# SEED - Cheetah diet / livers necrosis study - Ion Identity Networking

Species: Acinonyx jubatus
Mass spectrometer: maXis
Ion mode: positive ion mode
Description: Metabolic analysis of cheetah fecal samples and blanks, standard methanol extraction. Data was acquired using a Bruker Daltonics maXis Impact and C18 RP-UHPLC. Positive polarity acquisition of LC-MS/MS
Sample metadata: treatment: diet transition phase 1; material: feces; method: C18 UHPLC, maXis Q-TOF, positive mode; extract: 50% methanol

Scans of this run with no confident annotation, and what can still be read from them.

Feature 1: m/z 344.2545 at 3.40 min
strong (>30%): 86.0965 [C5H12N+] 185.1657 [C10H21N2O+]
medium (5-30%): 72.0800 [C4H10N+] 87.0991 132.1022 [C6H14NO2+] 186.1657 199.1809 [C11H23N2O+] 204.0626 207.0491 213.1590 [C11H21N2O2+] 231.1711 [C11H23N2O3+] 245.1870 [C12H25N2O3+]
weak (<5%): 183.1497 [C10H19N2O+] 227.1706
ID: [M+H]+ of C17H33N3O4; a weak lead is Val-Leu-Ile, CCC(C)C(NC(=O)C(CC(C)C)NC(=O)C(N)C(C)C)C(=O)O or something close to it. Likely class: Polypeptides.

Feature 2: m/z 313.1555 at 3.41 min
strong (>30%): 120.0814 [C8H10N+] 149.0604 [C9H9O2+]
medium (5-30%): 86.0968 [C5H12N+] 103.0560 105.0333 [C7H5O+] 110.0712 145.0204 156.0759 221.1048 249.1017 [C16H13N2O+] 267.1119 270.9155
ID: [M+H]+ of C18H20N2O3; a weak lead is Phe-Phe, NC(Cc1ccccc1)C(=O)NC(Cc1ccccc1)C(=O)O or something close to it.
Ranked candidates for C18H20N2O3 [M+H]+: 62% Phe-Phe, NC(Cc1ccccc1)C(=O)NC(Cc1ccccc1)C(=O)O; 4% NC(Cc1ccccc1)C(=O)NCCOC(=O)c1ccccc1 (in silico); 34% not listed

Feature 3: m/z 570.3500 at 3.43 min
strong (>30%): 185.1647 [C10H21N2O+] 229.1554 [C11H21N2O3+]
medium (5-30%): 70.0658 [C4H8N+] 86.0961 [C5H12N+] 132.1015 [C6H14NO2+] 181.0961 186.1257 209.0923 [C10H13N2O3+] 213.1594 [C11H21N2O2+] 214.1653 230.1583 263.1381 [C12H17N5O2+•] 340.1907 342.2034 [C16H28N3O5+]
ID: Ion formula probably C27H48N5O8+. This scan alone may not settle the call.

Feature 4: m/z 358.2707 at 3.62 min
strong (>30%): 86.0968 [C5H12N+]
medium (5-30%): 199.1807 [C11H23N2O+] 245.1853 [C12H25N2O3+]
weak (<5%): 200.1856 227.1772
ID: C18H36N3O4+; most likely C18H35N3O4 as [M+H]+. No structure assigned.
Ranked candidates for C18H35N3O4 [M+H]+: 15% Leu-leu-leu, CC(C)CC(N)C(=O)NC(CC(C)C)C(=O)NC(CC(C)C)C(=O)O; 4% Ile-Ile-Ile, CCC(C)C(N)C(=O)NC(C(=O)NC(C(=O)O)C(C)CC)C(C)CC; 81% not listed

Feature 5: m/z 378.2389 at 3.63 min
strong (>30%): 86.0971 [C5H12N+] 120.0809 [C8H10N+] 166.0862 [C9H12NO2+] 185.1649 [C10H21N2O+]
medium (5-30%): 72.0807 [C4H10N+] 186.1678 213.1606 [C11H21N2O2+] 233.1656 [C14H21N2O+] 279.1708 [C15H23N2O3+]
weak (<5%): 87.0992 159.0889 201.1270 265.1549 267.1700 [C14H23N2O3+]
ID: [M+H]+ of C20H31N3O4; a weak lead is Val-Ile-Phe, CCC(C)C(NC(=O)C(N)C(C)C)C(=O)NC(Cc1ccccc1)C(=O)O or something close to it.
Ranked candidates for C20H31N3O4 [M+H]+: 19% Val-Leu-Phe, CC(C)CC(NC(=O)C(N)C(C)C)C(=O)NC(Cc1ccccc1)C(=O)O; 8% Val-Ile-Phe, CCC(C)C(NC(=O)C(N)C(C)C)C(=O)NC(Cc1ccccc1)C(=O)O; 73% not listed

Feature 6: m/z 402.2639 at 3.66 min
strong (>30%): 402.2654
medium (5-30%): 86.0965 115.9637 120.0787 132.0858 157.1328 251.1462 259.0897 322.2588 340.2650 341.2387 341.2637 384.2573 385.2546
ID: Ion formula probably C24H36NO4+. This scan alone may not settle the call.

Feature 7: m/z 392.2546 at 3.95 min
strong (>30%): 120.0806 [C8H10N+]
medium (5-30%): 86.0972 [C5H12N+] 121.0665 121.0819 233.1645 [C14H21N2O+]
weak (<5%): 124.0754 [C7H10NO+] 149.0603 [C9H9O2+] 197.0087 224.9415 261.9093
ID: [M+H]+ of C21H33N3O4; a weak lead is Phe-Leu-Ile, CCC(C)C(NC(=O)C(CC(C)C)NC(=O)C(N)Cc1ccccc1)C(=O)O or something close to it.

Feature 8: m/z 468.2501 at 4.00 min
strong (>30%): 344.1730 [C19H24N2O4+•]
medium (5-30%): 285.1601 [C17H21N2O2+] 343.1646 [C19H23N2O4+] 345.1764 468.2481 [C26H34N3O5+ (precursor)]
weak (<5%): 271.1438 286.1622
ID: Ion formula probably C26H34N3O5+. May be an in-source fragment.

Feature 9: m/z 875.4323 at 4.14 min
strong (>30%): 302.1504 443.2506
medium (5-30%): 303.1539 312.1549 [C14H22N3O5+] 330.1665 [C14H24N3O6+] 344.1823 415.2570 [C20H31N8O2+] 433.1920 444.2552 475.2249 556.2877 574.2896 575.2927 875.4297 [C41H63N8O11S+ (precursor)]
ID: Ion formula probably C41H63N8O11S+.

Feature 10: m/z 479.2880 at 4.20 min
strong (>30%): 170.0928 [C7H12N3O2+] 241.1299 [C10H17N4O3+] 479.2863 [C24H39N4O6+ (precursor)]
medium (5-30%): 109.0770 [C6H9N2+] 124.0887 180.1129 [C9H14N3O+] 197.1398 [C9H17N4O+] 206.0952 221.1571 224.1037 [C10H14N3O3+] 242.1322 417.2838 459.3373 461.2813
ID: Ion formula probably C24H39N4O6+.

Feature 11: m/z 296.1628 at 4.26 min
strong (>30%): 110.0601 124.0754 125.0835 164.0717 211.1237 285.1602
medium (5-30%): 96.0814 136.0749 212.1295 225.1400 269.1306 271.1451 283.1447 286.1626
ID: Fragments with one fitting formula: 124.0754 C7H10NO+, 110.0601 C6H8NO+, 96.0814 C6H10N+.

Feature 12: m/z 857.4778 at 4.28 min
strong (>30%): 302.1505 [C16H20N3O3+] 330.1658 [C14H24N3O6+] 443.2495 556.3349 [C26H46N5O8+]
medium (5-30%): 201.1236 [C9H17N2O3+] 303.1550 312.1542 [C12H20N6O4+•] 344.1809 416.2592 [C28H34NO2+] 425.2322 [C26H33O5+] 444.2552 457.2661 528.3409 557.3337
ID: Ion formula probably C42H65N8O11+.

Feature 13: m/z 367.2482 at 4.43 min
strong (>30%): 161.0964 [C11H13O+] 175.1121 [C12H15O+] 253.1953 [C19H25+] 271.2061 [C19H27O+] 295.2055 [C21H27O+] 313.2165 [C21H29O2+] 331.2263 [C21H31O3+]
medium (5-30%): 163.1122 [C11H15O+] 173.0961 [C12H13O+] 187.1121 [C13H15O+] 189.1275 [C13H17O+] 254.1993 272.2090 332.2309
ID: Tentatively Cortolone, CC12CCC(O)CC1CCC1C2C(=O)CC2(C)C1CCC2(O)C(O)CO (C21H34O5, [M+H]+).
Ranked candidates for C21H34O5 [M+H]+: 56% Cortolone, CC12CCC(O)CC1CCC1C2C(=O)CC2(C)C1CCC2(O)C(O)CO; 44% not listed

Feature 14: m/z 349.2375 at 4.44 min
strong (>30%): 161.0961 [C11H13O+] 175.1117 [C12H15O+] 253.1954 [C19H25+] 271.2057 [C19H27O+] 295.2065 [C21H27O+] 331.2274 [C21H31O3+]
medium (5-30%): 147.1171 [C11H15+] 149.1330 [C11H17+] 159.1169 [C12H15+] 173.0955 [C12H13O+] 187.1118 [C13H15O+] 272.2097 313.2158 [C21H29O2+] 332.2296
ID: Tentatively Alfadolone, CC12CC(=O)C3C(CCC4CC(O)CCC43C)C1CCC2C(=O)CO (C21H32O4, [M+H]+).
Ranked candidates for C21H32O4 [M+H]+: 52% Alfadolone, CC12CC(=O)C3C(CCC4CC(O)CCC43C)C1CCC2C(=O)CO; 19% CC(=O)C1(O)CCC2C3CCC4CC(O)CCC4(C)C3C(=O)CC21C; 5% CC12CCC3C(CCC4=CC(=O)CC(O)C43C)C1CCC2C(O)CO; 3% CC(=O)C1CCC2C3CCC4CC(O)C(O)CC4(C)C3C(=O)CC12C; 21% not listed

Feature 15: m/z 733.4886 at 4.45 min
strong (>30%): 331.2267 [C21H31O3+] 332.2300
medium (5-30%): 271.2080 283.2120 295.2061 [C21H27O+] 313.2170 [C21H29O2+] 314.2177 329.2108 [C21H29O3+] 347.2238 349.2327
weak (<5%): 253.2009 272.2050 284.2152 299.2040
ID: C42H69O10+; most likely C21H34O5 as [2M+H]+. No structure assigned. Another ion of the same compound would help confirm this.

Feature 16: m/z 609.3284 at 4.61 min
strong (>30%): 180.1018 [C10H14NO2+] 303.1708 [C17H23N2O3+]
medium (5-30%): 124.0765 [C7H10NO+] 181.1070 182.0817 [C9H12NO3+] 304.1727 484.2484 [C31H34NO4+] 525.1819
weak (<5%): 287.1417 317.1500 [C17H21N2O4+] 427.2168 463.2342
ID: C33H45N4O7+; most likely C33H44N4O7 as [M+H]+. No structure assigned.
Ranked candidates for C33H44N4O7 [M+H]+: 30% CCC1=C(C)C(Cc2[nH]c(Cc3[nH]c(CC4NC(=O)C(C)=C4CCO)c(C)c3CCC(=O)O)c(CCC(=O)O)c2C)NC1=O; 4% CC=C1C(=O)NC(Cc2[nH]c(Cc3[nH]c(=CC4NC(=O)C(C)C4CC)c(=CO)c3CCC(=O)O)c(CCC(=O)O)c2C)C1C; 4% CCC1C(=O)NC(Cc2[nH]c(Cc3[nH]c(C=C4NC(=O)C(C)C4CC)c(C)c3CCC(=O)O)c(CCC(=O)O)c2C)C1=CO; 62% not listed

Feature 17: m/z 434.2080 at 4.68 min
strong (>30%): 144.0446 [C9H6NO+] 291.1136 [C18H15N2O2+] 309.1232 [C18H17N2O3+]
medium (5-30%): 145.0480 148.0744 166.0864 [C9H12NO2+] 192.0658 [C10H10NO3+] 247.1239 [C17H15N2+] 249.1025 [C16H13N2O+] 250.1101 263.1204 273.1598 [C16H21N2O2+] 292.1188 310.1252
ID: C25H28N3O4+; most likely C25H27N3O4 as [M+H]+. No structure assigned.

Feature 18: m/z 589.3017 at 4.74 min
strong (>30%): 464.2180 [C26H30N3O5+] 465.2248 [C26H31N3O5+•]
medium (5-30%): 299.1381 333.1829 346.1946 348.2076 [C22H26N3O+] 392.1981 [C23H26N3O3+] 405.2048 406.2138 [C24H28N3O3+] 421.2366 447.2162 [C28H31O5+] 466.2293 467.2328 589.3018 [C33H41N4O6+ (precursor)]
ID: C33H41N4O6+; most likely C33H40N4O6 as [M+H]+. No structure assigned.
Ranked candidates for C33H40N4O6 [M+H]+: 13% CC=C1C(=CC2=NC(=Cc3[nH]c(CC4NC(=O)C(CC)=C4C)c(C)c3CCC(=O)O)C(CCC(=O)O)=C2C)NC(=O)C1C (in silico); 87% not listed

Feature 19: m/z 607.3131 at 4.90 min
strong (>30%): 166.0866 [C9H12NO2+] 291.1698 [C16H23N2O3+]
medium (5-30%): 148.0762 [C9H10NO+] 167.0903 180.1014 [C10H14NO2+] 273.1604 [C16H21N2O2+] 292.1729 482.2300 [C26H32N3O6+]
weak (<5%): 274.1635 305.2115 357.1451 [C19H21N2O5+]
ID: C33H43N4O7+; most likely C33H42N4O7 as [M+H]+. No structure assigned.

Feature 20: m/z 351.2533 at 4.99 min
strong (>30%): 161.0955 [C11H13O+] 175.1116 [C12H15O+] 189.1271 [C13H17O+] 215.1442 253.1954 [C19H25+] 271.2071 297.2213 [C21H29O+]
medium (5-30%): 147.0817 147.1170 [C11H15+] 159.1160 171.1161 [C13H15+] 190.1293 227.1422 298.2246
ID: Tentatively Pregnanetriolone, CC(O)C1(O)CCC2C3CCC4CC(O)CCC4(C)C3C(=O)CC21C (C21H34O4, [M+H]+).
Ranked candidates for C21H34O4 [M+H]+: 51% Pregnanetriolone, CC(O)C1(O)CCC2C3CCC4CC(O)CCC4(C)C3C(=O)CC21C; 11% CC(O)C1C(O)CC2C3CCC4CC(O)CCC4(C)C3C(=O)CC21C; 4% CC(O)C1CCC2C3CCC4CC(O)CC(O)C4(C)C3C(=O)CC12C; 34% not listed

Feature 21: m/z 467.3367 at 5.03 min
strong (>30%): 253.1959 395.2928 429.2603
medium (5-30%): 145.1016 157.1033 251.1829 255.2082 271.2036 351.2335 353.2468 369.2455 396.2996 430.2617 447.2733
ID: C27H47O6+; most likely C27H46O6 as [M+H]+. No structure assigned.

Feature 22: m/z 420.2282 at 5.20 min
strong (>30%): 166.0871 [C9H12NO2+] 295.1442 [C18H19N2O2+]
medium (5-30%): 130.0652 [C9H8N+] 180.1011 280.1215 296.1460
weak (<5%): 124.0766 131.0674 167.0902 181.1052 235.1229 [C16H15N2+] 277.1337 [C18H17N2O+]
ID: Ion formula probably C25H30N3O3+.

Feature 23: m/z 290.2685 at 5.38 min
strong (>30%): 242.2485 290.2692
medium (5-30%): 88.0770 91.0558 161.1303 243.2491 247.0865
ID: Formula candidates: C16H36NO3+ (score 0.19, explains 39%).

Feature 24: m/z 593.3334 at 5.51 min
strong (>30%): 180.1030 [C10H14NO2+] 303.1706 [C17H23N2O3+]
medium (5-30%): 181.1084 304.1726 305.1775 343.1678 [C22H21N3O+•] 344.1722 468.2487 [C26H34N3O5+] 469.2639
ID: Tentatively Urobilinogen, CCC1=C(C)C(Cc2[nH]c(Cc3[nH]c(CC4NC(=O)C(C)=C4CC)c(C)c3CCC(=O)O)c(CCC(=O)O)c2C)NC1=O (C33H44N4O6, [M+H]+).
Ranked candidates for C33H44N4O6 [M+H]+: 65% Urobilinogen, CCC1=C(C)C(Cc2[nH]c(Cc3[nH]c(CC4NC(=O)C(C)=C4CC)c(C)c3CCC(=O)O)c(CCC(=O)O)c2C)NC1=O; 6% CCC1=C(C)C(Cc2[nH]c(Cc3[nH]c(CC4NC(=O)C(CC)=C4C)c(C)c3CCC(=O)O)c(CCC(=O)O)c2C)NC1=O; 29% not listed

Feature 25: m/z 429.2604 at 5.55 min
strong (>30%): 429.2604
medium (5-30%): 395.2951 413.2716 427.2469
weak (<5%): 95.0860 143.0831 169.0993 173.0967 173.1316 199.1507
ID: Ion formula probably C24H38NaO5+. This scan alone may not settle the call.

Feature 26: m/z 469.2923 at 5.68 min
strong (>30%): 469.2928 [C27H42NaO5+ (precursor)]
medium (5-30%): 107.0866 [C8H11+]
weak (<5%): 121.1003 [C9H13+]
ID: Ion formula probably C27H42NaO5+. Another ion of the same compound would help confirm this.

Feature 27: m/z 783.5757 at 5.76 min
strong (>30%): 357.2795 [C24H37O2+]
medium (5-30%): 325.2532 [C23H33O+] 326.2575 337.2526 [C24H33O+] 339.2676 [C24H35O+] 353.2497 355.2638 [C24H35O2+] 358.2835 371.2581 [C24H35O3+] 372.2628 373.2721 375.2896 [C24H39O3+] 389.2708 391.2806
ID: [M+H]+ of C48H78O8; a weak lead is CC(CCC(=O)O)C1CCC2C3C(O)CC4CC(OC(=O)CCC(C)C5CCC6C7C(O)CC8CC(O)CCC8(C)C7CC(O)C56C)CCC4(C)C3CCC12C or something close to it.
Ranked candidates for C48H78O8 [M+H]+: 38% CC(CCC(=O)O)C1CCC2C3C(O)CC4CC(OC(=O)CCC(C)C5CCC6C7C(O)CC8CC(O)CCC8(C)C7CC(O)C56C)CCC4(C)C3CCC12C; 10% CC(CCC(=O)OC1CCC2(C)C(C1)CC(O)C1C2CC(O)C2(C)C(C(C)CCC(=O)O)CCC12)C1CCC2C3CCC4CC(O)CCC4(C)C3CC(O)C12C; 7% CC(CCC(=O)OC1CCC2(C)C(C1)CC(O)C1C2CC(O)C2(C)C(C(C)CCC(=O)O)CCC12)C1CCC2C3C(O)CC4CC(O)CCC4(C)C3CCC12C; 45% not listed

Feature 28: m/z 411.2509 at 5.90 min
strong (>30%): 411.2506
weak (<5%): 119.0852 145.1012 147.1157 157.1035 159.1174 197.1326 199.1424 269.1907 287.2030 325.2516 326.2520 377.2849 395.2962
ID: Ion formula probably C24H36NaO4+.

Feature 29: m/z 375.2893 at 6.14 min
strong (>30%): 133.1013 [C10H13+] 135.1170 [C10H15+] 145.1011 [C11H13+] 147.1170 [C11H15+] 159.1172 [C12H15+] 161.1325 [C12H17+] 213.1642 [C16H21+] 319.2424 337.2531 355.2632
medium (5-30%): 119.0856 [C9H11+] 157.1014 [C12H13+] 338.2560 356.2667
ID: Composition C24H39O3+; not identified further.
